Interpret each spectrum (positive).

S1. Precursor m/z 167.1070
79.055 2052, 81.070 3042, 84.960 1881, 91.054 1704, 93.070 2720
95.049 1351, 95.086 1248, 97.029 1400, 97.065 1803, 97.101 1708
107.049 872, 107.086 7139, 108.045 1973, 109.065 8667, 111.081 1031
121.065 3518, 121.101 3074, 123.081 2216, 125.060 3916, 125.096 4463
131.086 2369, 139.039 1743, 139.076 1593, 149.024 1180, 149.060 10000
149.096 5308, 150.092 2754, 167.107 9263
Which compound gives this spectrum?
The ion is C10H15O2+. Estimated probability 1.00. RT 64 s.
Annotated peaks: 167.107 C10H15O2+ precursor | 149.096 C10H13O+ (H2O lost) | 139.076 C8H11O2+ (C2H4 lost) | 131.086 C10H11+ (2 H2O lost) | 125.060 C7H9O2+ (C3H6 lost) | 121.065 C8H9O+ (C2H6O lost) | 111.081 C7H11O+ (C3H4O lost) | 109.065 C7H9O+ (C3H6O lost) | 107.086 C8H11+ (C2H4O2 lost) | 107.049 C7H7O+ (C3H8O lost) | 97.101 C7H13+ (C3H2O2 lost) | 97.065 C6H9O+ (C4H6O lost) | 97.029 C5H5O2+ (C5H10 lost) | 95.086 C7H11+ (C3H4O2 lost) | 95.049 C6H7O+ (C4H8O lost) | 93.070 C7H9+ (C3H6O2 lost) | 91.054 C7H7+ (C3H8O2 lost) | 81.070 C6H9+ (C4H6O2 lost) | 79.055 C6H7+ (C4H8O2 lost)

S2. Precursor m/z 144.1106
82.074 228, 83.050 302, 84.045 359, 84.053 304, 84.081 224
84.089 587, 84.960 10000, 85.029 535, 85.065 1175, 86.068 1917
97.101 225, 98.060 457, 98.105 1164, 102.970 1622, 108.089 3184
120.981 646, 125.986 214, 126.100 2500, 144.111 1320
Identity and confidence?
Tentative composition C8H15O2+. The selected precursor is its M+1 isotope peak. RT 63 s.

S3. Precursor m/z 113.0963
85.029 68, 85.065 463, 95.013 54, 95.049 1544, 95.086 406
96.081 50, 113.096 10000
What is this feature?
Likely formula C7H12O ([M+H]+, ion C7H13O+). RT 67 s.

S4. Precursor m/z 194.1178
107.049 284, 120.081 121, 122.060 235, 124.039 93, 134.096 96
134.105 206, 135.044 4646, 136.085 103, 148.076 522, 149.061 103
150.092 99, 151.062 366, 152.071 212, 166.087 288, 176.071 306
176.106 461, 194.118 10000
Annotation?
Likely formula C11H15NO2 ([M+H]+, ion C11H16NO2+). Estimated probability 0.84. RT 61 s.
Structure candidates for C11H15NO2 [M+H]+, most likely first: 2-phenyl-2-(propylamino)acetic acid, CCCNC(C(=O)O)c1ccccc1 0.14 | 2-phenyl-2-(trimethylazaniumyl)acetate, C[N+](C)(C)C(C(=O)[O-])c1ccccc1 0.07 | none of these 0.79
Annotated peaks: 194.118 C11H16NO2+ precursor | 176.106 C11H14NO+ (H2O lost) | 166.087 C9H12NO2+ (C2H4 lost) | 152.071 C8H10NO2+ (C3H6 lost) | 148.076 C9H10NO+ (C2H6O lost) | 135.044 C8H7O2+ (C3H9N lost) | 122.060 C7H8NO+ (C4H8O lost) | 107.049 C7H7O+ (C4H9NO lost)

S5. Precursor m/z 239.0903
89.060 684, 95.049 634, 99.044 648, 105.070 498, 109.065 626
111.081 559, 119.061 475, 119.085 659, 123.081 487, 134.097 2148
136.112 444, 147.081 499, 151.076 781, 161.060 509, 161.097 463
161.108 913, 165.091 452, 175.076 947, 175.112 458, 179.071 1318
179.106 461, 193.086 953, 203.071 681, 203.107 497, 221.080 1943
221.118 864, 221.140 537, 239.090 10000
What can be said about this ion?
Likely formula C10H16O5 ([M+Na]+, ion C10H16NaO5+). A better scan would help confirm this. Estimated probability 0.83. RT 69 s.
Annotated peaks: 239.090 C10H16NaO5+ precursor | 221.080 C10H14NaO4+ (H2O lost) | 179.071 C10H11O3+ (H5NaO2 lost) | 165.091 C10H13O2+ (H3NaO3 lost) | 161.060 C10H9O2+ (H7NaO3 lost) | 151.076 C9H11O2+ (CH5NaO3 lost) | 147.081 C10H11O+ (H5NaO4 lost) | 119.085 C9H11+ | 111.081 C7H11O+ | 109.065 C7H9O+ | 105.070 C8H9+ | 99.044 C5H7O2+ | 95.049 C6H7O+ | 89.060 C4H9O2+

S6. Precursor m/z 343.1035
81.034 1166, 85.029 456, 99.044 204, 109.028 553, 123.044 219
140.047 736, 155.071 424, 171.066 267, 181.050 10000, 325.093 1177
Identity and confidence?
[M+H-H2O]+ of C15H20O10; a weak lead is COc1cc(C(=O)OCC2OC(O)C(O)C(O)C2O)cc(OC)c1O or something close to it. Likely class: Tannins. Estimated probability 0.59. RT 83 s.
Structure candidates for C15H20O10 [M+H-H2O]+, most likely first: COc1cc(C(=O)OCC2OC(O)C(O)C(O)C2O)cc(OC)c1O 0.59 | Benzoic acid + 1O, 2MeO, O-Hex, COc1cc(C(=O)OC2OC(CO)C(O)C(O)C2O)cc(OC)c1O 0.05 | none of these 0.36
Annotated peaks: 325.093 C15H17O8+ (H2O lost) | 181.050 C9H9O4+ | 155.071 C8H11O3+ | 109.028 C6H5O2+ | 85.029 C4H5O2+ | 81.034 C5H5O+

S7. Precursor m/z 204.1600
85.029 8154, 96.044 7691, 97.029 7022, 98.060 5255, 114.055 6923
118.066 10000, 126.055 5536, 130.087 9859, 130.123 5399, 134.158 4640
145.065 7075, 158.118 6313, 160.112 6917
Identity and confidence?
The ion is C10H22NO3+. Estimated probability 0.96. RT 62 s.
Annotated peaks: 158.118 C8H16NO2+ (C2H6O lost) | 130.123 C7H16NO+ (C3H6O2 lost) | 130.087 C6H12NO2+ (C4H10O lost) | 98.060 C5H8NO+ | 97.029 C5H5O2+ | 96.044 C5H6NO+ | 85.029 C4H5O2+

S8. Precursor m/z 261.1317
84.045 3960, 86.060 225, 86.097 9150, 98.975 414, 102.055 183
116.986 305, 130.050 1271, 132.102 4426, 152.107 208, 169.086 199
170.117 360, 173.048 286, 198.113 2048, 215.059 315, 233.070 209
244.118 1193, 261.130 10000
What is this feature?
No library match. No confident formula. By mass alone: 132.102 C6H14NO2+, 86.097 C5H12N+, 84.045 C4H6NO+. Possible markers: 86.097 (leucine or isoleucine immonium), 84.045 (glutamate or glutamine fragment). RT 59 s.

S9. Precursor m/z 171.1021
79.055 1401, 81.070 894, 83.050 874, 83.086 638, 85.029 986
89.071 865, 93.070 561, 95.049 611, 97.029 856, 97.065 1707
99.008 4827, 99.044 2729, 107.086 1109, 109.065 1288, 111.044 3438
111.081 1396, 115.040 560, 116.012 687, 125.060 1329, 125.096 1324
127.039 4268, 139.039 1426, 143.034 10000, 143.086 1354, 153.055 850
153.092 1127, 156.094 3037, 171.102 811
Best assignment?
Likely formula C9H14O3 ([M+H]+, ion C9H15O3+). Estimated probability 0.82. RT 62 s.
Structure candidates for C9H14O3 [M+H]+, most likely first: 4-hydroxybut-2-enyl 2-methylbut-2-enoate, CC=C(C)C(=O)OCC=CCO 0.16 | 4-hydroxybut-2-enyl 3-methylbut-2-enoate, CC(C)=CC(=O)OCC=CCO 0.07 | 2-(Diethoxymethyl)furan, CCOC(OCC)c1ccco1 0.04 | none of these 0.73
Annotated peaks: 171.102 C9H15O3+ precursor | 153.092 C9H13O2+ (H2O lost) | 127.039 C6H7O3+ (C3H8 lost) | 125.060 C7H9O2+ (C2H6O lost) | 115.040 C5H7O3+ (C4H8 lost) | 111.081 C7H11O+ (C2H4O2 lost) | 111.044 C6H7O2+ (C3H8O lost) | 109.065 C7H9O+ (C2H6O2 lost) | 107.086 C8H11+ (CH2O2 + H2O lost) | 99.044 C5H7O2+ (C4H8O lost) | 99.008 C4H3O3+ (C5H12 lost) | 97.065 C6H9O+ (C3H6O2 lost) | 97.029 C5H5O2+ (C4H10O lost) | 95.049 C6H7O+ (C3H8O2 lost) | 93.070 C7H9+ (C2H6O3 lost) | 85.029 C4H5O2+ (C5H10O lost) | 83.086 C6H11+ (C3H4O3 lost) | 83.050 C5H7O+ (C4H8O2 lost) | 81.070 C6H9+ (C3H6O3 lost) | 79.055 C6H7+ (C3H8O3 lost)

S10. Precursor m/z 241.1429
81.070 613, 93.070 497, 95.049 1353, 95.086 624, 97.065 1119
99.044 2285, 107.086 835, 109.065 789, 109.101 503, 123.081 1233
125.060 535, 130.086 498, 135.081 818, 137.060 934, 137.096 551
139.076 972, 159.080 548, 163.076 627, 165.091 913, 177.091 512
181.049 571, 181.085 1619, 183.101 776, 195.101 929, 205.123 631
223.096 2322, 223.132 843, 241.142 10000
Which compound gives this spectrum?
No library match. No confident formula. Mass differences fit H2O to 223.132, C2H6O to 195.101, C5H8O4 to 109.101, C6H10O4 to 95.086. By mass alone: 137.096 C9H13O+, 125.060 C7H9O2+, 109.101 C8H13+, 109.065 C7H9O+, 107.086 C8H11+, 99.044 C5H7O2+, 97.065 C6H9O+, 95.086 C7H11+, 95.049 C6H7O+, 93.070 C7H9+, 81.070 C6H9+. RT 82 s.

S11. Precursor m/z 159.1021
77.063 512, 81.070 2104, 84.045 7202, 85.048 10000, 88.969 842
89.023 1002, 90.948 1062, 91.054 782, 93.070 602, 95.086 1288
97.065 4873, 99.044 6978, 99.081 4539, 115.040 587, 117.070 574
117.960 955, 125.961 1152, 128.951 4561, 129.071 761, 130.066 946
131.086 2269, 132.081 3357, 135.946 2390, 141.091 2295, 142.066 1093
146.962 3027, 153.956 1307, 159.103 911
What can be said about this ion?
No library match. No confident formula. Mass differences fit H2O to 141.091, C2H4O2 to 99.081, CH2O2 + H2O to 95.086. By mass alone: 141.091 C8H13O2+, 99.081 C6H11O+, 99.044 C5H7O2+, 97.065 C6H9O+, 95.086 C7H11+, 93.070 C7H9+, 89.023 C3H5O3+, 84.045 C4H6NO+, 81.070 C6H9+. Possible markers: 84.045 (glutamate or glutamine fragment). RT 59 s.

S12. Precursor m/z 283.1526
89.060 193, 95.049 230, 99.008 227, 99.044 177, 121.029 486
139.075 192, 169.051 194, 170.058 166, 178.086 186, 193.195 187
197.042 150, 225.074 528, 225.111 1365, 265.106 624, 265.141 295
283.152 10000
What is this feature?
Tentative composition C13H24NaO5+. Estimated probability 0.83. RT 58 s.
Annotated peaks: 283.152 C13H24NaO5+ precursor | 265.141 C13H22NaO4+ (H2O lost) | 225.111 C10H18NaO4+ (C3H6O lost) | 225.074 C9H14NaO5+ (C4H10 lost) | 197.042 C7H10NaO5+ (C6H14 lost) | 139.075 C8H11O2+ | 121.029 C7H5O2+ | 99.044 C5H7O2+ | 99.008 C4H3O3+ | 95.049 C6H7O+ | 89.060 C4H9O2+

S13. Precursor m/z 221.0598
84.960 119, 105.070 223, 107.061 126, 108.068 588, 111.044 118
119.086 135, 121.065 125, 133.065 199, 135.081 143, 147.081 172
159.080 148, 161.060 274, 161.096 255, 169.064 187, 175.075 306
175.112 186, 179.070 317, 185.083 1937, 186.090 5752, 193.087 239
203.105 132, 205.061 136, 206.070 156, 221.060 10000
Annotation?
Likely formula C10H9ClN4 ([M+H]+, ion C10H10ClN4+). A better scan would help confirm this. Estimated probability 0.88. RT 59 s.
Structure candidates for C10H9ClN4 [M+H]+, most likely first: 4-N-(6-chloropyridazin-3-yl)benzene-1,4-diamine, Nc1ccc(Nc2ccc(Cl)nn2)cc1 0.26 | 4-N-(5-chloropyrimidin-2-yl)benzene-1,4-diamine, Nc1ccc(Nc2ncc(Cl)cn2)cc1 0.04 | Nc1ccc(Nc2nccc(Cl)n2)cc1 (in silico) 0.03 | none of these 0.67
Annotated peaks: 221.060 C10H10ClN4+ precursor | 186.090 C10H10N4+• | 185.083 C10H9N4+ (HCl lost) | 108.068 C6H8N2+•

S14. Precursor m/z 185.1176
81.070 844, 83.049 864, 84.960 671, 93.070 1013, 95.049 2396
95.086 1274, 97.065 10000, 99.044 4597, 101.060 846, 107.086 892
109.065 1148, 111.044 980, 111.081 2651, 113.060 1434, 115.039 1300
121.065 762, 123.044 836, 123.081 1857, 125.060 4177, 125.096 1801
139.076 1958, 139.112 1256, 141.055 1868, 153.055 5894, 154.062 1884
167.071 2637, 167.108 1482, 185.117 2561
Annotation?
Likely formula C10H16O3 ([M+H]+, ion C10H17O3+). Estimated probability 0.86. RT 68 s.
Annotated peaks: 185.117 C10H17O3+ precursor | 167.108 C10H15O2+ (H2O lost) | 141.055 C7H9O3+ (C3H8 lost) | 139.112 C9H15O+ (CH2O2 lost) | 139.076 C8H11O2+ (C2H6O lost) | 125.060 C7H9O2+ (C3H8O lost) | 123.044 C7H7O2+ (C3H10O lost) | 121.065 C8H9O+ (C2H8O2 lost) | 115.039 C5H7O3+ (C5H10 lost) | 113.060 C6H9O2+ (C4H8O lost) | 111.081 C7H11O+ (C3H6O2 lost) | 111.044 C6H7O2+ (C4H10O lost) | 109.065 C7H9O+ (C3H8O2 lost) | 107.086 C8H11+ (C2H6O3 lost) | 101.060 C5H9O2+ (C5H8O lost) | 99.044 C5H7O2+ (C5H10O lost) | 97.065 C6H9O+ (C4H8O2 lost) | 95.086 C7H11+ (C3H6O3 lost) | 95.049 C6H7O+ (C4H10O2 lost) | 93.070 C7H9+ (C3H8O3 lost) | 83.049 C5H7O+ | 81.070 C6H9+

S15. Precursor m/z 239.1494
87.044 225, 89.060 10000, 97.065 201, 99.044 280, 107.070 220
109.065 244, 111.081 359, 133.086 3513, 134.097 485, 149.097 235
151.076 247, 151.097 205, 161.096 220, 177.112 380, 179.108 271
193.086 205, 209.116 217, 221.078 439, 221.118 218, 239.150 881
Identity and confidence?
Likely pentaethylene glycol, OCCOCCOCCOCCOCCO (C10H22O6, [M+H]+). Likely class: Organooxygen compounds. Estimated probability 0.86. RT 57 s.
Structure candidates for C10H22O6 [M+H]+, most likely first: pentaethylene glycol, OCCOCCOCCOCCOCCO 0.86 | none of these 0.14
Annotated peaks: 239.150 C10H23O6+ precursor | 89.060 C4H9O2+

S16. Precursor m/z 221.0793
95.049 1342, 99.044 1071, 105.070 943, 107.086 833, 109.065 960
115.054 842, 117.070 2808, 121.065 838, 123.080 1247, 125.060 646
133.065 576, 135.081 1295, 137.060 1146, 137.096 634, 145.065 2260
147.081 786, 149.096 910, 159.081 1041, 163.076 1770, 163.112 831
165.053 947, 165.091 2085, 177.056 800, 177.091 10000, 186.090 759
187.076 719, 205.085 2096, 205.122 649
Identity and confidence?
Likely formula C10H14O4 ([M+Na]+, ion C10H14NaO4+). This ion alone may not settle the call. Estimated probability 0.84. RT 71 s.
Annotated peaks: 165.053 C7H10NaO3+ (C3H4O lost) | 163.076 C10H11O2+ (H3NaO2 lost) | 147.081 C10H11O+ (H3NaO3 lost) | 145.065 C10H9O+ (H5NaO3 lost) | 137.096 C9H13O+ (CHNaO3 lost) | 137.060 C8H9O2+ (C2H5NaO2 lost) | 133.065 C9H9O+ (CH5NaO3 lost) | 125.060 C7H9O2+ (C3H5NaO2 lost) | 121.065 C8H9O+ | 117.070 C9H9+ | 115.054 C9H7+ | 109.065 C7H9O+ | 107.086 C8H11+ | 105.070 C8H9+ | 99.044 C5H7O2+ | 95.049 C6H7O+

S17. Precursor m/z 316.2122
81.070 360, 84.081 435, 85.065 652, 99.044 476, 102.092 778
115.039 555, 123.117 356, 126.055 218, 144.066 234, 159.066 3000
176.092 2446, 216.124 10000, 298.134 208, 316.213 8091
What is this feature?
Tentatively COC(=O)CCC(=O)OCCN1C(C)(C)CC(O)CC1(C)C (C16H29NO5, [M+H]+). Estimated probability 0.66. RT 60 s.
Structure candidates for C16H29NO5 [M+H]+, most likely first: COC(=O)CCC(=O)OCCN1C(C)(C)CC(O)CC1(C)C 0.66 | C=C(CC(=O)OC)OOCCN1C(C)(C)CC(O)CC1(C)C 0.06 | COC(=O)CCC(=O)OCCN1C(C)(C)CCC(O)C1(C)C 0.03 | none of these 0.25
Annotated peaks: 316.213 C16H30NO5+ precursor | 216.124 C10H18NO4+ | 176.092 C7H14NO4+ | 159.066 C7H11O4+ | 115.039 C5H7O3+ | 102.092 C5H12NO+ | 99.044 C5H7O2+ | 85.065 C5H9O+ | 84.081 C5H10N+

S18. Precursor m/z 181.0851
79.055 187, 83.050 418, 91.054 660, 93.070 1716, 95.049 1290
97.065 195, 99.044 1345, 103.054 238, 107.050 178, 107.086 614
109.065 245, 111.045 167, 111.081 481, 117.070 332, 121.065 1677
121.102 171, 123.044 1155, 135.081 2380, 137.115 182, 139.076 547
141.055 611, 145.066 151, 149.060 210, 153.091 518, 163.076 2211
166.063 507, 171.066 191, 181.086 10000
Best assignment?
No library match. No confident formula. By mass alone: 141.055 C7H9O3+, 123.044 C7H7O2+, 121.065 C8H9O+, 117.070 C9H9+, 111.081 C7H11O+, 111.045 C6H7O2+, 109.065 C7H9O+, 107.086 C8H11+, 107.050 C7H7O+, 103.054 C8H7+, 99.044 C5H7O2+, 97.065 C6H9O+, 95.049 C6H7O+, 93.070 C7H9+, 91.054 C7H7+, 83.050 C5H7O+, 79.055 C6H7+. Possible markers: 91.054 (benzyl or tropylium). RT 65 s.

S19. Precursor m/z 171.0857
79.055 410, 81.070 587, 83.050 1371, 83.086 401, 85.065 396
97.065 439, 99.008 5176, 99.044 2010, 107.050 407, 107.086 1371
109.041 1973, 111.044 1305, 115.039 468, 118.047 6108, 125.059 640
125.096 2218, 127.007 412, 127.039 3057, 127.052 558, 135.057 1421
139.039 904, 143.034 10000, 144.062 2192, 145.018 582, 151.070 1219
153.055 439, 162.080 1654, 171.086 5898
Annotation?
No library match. No confident formula. By mass alone: 107.086 C8H11+, 83.050 C5H7O+, 81.070 C6H9+. RT 55 s.

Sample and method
Species named by the depositors: Homo sapiens
Acquired on: Q Exactive
Study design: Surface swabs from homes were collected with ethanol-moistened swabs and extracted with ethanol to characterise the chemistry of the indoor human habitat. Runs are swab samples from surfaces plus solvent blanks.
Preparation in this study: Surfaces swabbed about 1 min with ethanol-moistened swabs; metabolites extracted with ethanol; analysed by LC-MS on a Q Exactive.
Setting: house
Extract: ethanol
Material: surface swab
Project: Homechem LCMS data
Tags: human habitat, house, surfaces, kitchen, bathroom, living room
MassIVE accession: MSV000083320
